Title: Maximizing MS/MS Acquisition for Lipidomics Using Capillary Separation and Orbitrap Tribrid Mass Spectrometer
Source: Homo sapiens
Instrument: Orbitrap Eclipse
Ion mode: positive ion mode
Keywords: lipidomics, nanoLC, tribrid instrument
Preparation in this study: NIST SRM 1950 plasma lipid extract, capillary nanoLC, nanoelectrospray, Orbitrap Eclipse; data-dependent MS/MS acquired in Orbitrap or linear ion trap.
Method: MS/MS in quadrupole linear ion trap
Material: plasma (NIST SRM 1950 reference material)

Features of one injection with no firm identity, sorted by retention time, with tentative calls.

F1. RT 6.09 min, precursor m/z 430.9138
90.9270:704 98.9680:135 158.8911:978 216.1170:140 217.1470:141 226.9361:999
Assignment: Likely inorganic or metal-containing ion.

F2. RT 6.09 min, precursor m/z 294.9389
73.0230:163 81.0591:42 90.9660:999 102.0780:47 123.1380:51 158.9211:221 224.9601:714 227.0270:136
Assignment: Reads as salt cluster ion (C4O4F6Na3+). This scan alone may not settle the call.

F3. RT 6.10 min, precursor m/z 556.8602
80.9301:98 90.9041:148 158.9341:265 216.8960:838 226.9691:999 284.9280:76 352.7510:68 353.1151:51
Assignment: Likely inorganic or metal-containing ion.

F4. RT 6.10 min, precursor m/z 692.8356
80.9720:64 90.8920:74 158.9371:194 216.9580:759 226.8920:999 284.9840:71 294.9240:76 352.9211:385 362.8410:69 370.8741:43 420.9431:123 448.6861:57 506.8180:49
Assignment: Likely inorganic or metal-containing ion.

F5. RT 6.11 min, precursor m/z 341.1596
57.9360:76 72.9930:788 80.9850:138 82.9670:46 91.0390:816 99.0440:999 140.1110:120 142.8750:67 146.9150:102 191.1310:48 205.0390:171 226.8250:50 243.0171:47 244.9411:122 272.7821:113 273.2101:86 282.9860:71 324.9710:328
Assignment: Best ion formula, uncertain: C17H25O7+.

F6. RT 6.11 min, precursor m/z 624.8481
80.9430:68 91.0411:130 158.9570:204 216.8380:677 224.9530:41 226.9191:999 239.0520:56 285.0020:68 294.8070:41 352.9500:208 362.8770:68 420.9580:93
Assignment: Likely inorganic or metal-containing ion.

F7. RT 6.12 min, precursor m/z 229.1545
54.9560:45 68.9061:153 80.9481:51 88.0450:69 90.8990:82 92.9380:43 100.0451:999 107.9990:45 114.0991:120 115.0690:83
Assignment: Best ion formula, uncertain: C11H21N2O3+. This scan alone may not settle the call. Much of the strong signal is not assigned to this ion.

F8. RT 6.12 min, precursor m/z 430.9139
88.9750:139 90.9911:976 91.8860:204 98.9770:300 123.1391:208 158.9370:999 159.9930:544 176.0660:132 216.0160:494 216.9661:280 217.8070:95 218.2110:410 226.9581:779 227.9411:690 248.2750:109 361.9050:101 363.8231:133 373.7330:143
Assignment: Reads as salt cluster ion (C6H6O12Na7+). This scan alone may not settle the call.

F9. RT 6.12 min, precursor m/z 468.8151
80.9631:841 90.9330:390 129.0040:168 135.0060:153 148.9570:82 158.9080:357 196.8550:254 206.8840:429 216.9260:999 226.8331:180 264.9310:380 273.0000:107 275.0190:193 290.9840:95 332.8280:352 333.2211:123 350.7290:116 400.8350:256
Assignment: Likely inorganic or metal-containing ion.

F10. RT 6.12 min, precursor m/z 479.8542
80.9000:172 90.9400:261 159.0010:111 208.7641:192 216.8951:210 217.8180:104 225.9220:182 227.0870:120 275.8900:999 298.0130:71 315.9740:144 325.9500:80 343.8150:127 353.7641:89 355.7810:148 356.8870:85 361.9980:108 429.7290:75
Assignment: Likely inorganic or metal-containing ion.

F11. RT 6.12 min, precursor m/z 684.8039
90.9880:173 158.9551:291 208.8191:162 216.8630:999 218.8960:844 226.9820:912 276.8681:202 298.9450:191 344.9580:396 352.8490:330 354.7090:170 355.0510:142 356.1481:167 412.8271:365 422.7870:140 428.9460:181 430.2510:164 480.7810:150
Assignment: Likely inorganic or metal-containing ion.

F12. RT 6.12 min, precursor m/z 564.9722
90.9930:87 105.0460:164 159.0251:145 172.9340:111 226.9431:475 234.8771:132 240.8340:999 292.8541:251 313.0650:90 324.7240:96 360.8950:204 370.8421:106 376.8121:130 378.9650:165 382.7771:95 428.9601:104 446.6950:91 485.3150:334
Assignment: Likely inorganic or metal-containing ion.

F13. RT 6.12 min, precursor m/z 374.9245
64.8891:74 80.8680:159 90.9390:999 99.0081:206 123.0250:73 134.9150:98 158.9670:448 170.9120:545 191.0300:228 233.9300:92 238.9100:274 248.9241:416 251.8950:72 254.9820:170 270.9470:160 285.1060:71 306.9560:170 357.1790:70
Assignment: Likely inorganic or metal-containing ion.

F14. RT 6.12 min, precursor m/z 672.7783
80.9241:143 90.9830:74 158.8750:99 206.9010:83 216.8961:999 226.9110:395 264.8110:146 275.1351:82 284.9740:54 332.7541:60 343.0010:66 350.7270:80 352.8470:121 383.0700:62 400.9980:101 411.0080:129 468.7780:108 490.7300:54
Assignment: Likely inorganic or metal-containing ion.

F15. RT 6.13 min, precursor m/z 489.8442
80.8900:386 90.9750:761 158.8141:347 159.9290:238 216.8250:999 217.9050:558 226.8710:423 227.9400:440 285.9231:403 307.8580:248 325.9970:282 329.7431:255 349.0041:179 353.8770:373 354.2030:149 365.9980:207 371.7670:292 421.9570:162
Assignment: Likely inorganic or metal-containing ion.

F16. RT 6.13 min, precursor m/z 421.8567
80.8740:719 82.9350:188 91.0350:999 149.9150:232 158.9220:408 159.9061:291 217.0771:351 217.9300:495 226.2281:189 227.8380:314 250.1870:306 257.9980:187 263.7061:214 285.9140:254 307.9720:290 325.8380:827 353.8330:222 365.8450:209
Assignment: Likely inorganic or metal-containing ion.

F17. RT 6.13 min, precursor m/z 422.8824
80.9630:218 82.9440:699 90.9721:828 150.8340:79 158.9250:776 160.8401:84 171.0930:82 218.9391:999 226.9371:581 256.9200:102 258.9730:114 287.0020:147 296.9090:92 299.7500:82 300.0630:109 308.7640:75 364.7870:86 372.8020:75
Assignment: Likely inorganic or metal-containing ion.

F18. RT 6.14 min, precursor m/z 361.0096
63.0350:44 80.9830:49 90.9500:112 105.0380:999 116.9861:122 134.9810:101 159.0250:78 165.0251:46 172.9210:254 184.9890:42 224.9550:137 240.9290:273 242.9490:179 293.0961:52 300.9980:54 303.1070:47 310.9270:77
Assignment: Likely inorganic or metal-containing ion. This scan alone may not settle the call.

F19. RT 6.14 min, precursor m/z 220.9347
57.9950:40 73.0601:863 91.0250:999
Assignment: Likely siloxane background ion. This scan alone may not settle the call.

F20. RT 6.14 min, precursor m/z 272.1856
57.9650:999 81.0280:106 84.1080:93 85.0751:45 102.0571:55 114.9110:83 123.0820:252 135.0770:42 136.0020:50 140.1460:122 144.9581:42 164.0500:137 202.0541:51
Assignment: Best ion formula, uncertain: C14H26NO4+. Much of the strong signal is not assigned to this ion.

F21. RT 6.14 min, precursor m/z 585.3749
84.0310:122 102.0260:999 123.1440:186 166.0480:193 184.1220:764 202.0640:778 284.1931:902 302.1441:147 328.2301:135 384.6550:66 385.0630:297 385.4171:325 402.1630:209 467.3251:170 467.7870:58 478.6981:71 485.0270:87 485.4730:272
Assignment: Best ion formula, uncertain: C30H53N2O9+. This scan alone may not settle the call.

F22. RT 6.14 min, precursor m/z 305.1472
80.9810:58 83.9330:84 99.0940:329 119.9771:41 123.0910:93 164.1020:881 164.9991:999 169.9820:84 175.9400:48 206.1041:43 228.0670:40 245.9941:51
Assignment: Ion formula C14H22N2NaO4+; adduct and structure open. This scan alone may not settle the call. Much of the strong signal is not assigned to this ion.

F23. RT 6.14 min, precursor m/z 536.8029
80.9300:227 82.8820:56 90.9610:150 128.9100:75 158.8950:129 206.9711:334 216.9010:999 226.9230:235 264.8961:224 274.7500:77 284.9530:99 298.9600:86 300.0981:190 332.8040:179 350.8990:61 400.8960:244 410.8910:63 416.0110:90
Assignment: Likely inorganic or metal-containing ion.

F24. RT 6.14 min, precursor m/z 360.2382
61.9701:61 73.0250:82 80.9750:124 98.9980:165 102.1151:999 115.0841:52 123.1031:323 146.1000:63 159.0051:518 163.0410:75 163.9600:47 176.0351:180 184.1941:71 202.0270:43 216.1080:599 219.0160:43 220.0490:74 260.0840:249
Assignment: Best ion formula, uncertain: C18H34NO6+. This scan alone may not settle the call. Much of the strong signal is not assigned to this ion.

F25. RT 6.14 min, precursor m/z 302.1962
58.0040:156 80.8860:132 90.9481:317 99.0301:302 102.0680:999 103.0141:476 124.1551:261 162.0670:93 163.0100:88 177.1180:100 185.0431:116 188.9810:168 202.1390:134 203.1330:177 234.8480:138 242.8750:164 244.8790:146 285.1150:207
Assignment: Best ion formula, uncertain: C15H28NO5+. Much of the strong signal is not assigned to this ion.
